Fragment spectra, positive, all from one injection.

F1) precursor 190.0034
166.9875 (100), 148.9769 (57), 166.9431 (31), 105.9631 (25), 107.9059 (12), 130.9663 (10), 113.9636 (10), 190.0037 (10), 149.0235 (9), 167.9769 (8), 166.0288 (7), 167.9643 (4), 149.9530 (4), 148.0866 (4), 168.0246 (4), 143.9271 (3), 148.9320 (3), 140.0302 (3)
Reads as inorganic or metal-containing ion. Confidence 0.80. Retention 12.1 min.

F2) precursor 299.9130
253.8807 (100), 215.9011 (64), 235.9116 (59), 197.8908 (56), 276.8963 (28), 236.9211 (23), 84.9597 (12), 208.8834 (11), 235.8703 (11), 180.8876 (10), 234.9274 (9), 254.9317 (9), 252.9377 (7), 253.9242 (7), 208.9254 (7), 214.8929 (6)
Reads as inorganic or metal-containing ion. Confidence 0.80. Retention 12.2 min.

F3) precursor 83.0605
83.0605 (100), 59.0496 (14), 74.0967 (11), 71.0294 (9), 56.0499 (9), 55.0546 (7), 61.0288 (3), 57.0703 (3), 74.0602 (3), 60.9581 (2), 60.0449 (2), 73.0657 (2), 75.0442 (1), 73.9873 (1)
Best ion formula, uncertain: C4H7N2+. Retention 12.2 min.

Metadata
Source given for the study: food fermentation metagenome
Mass spectrometer: Q Exactive
Preparation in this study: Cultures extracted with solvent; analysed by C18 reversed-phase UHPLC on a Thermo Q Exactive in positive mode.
Method: C18 RP-UHPLC positive, Q Exactive
Treatment: monoculture
Project: cheese cultures - Jan 2018
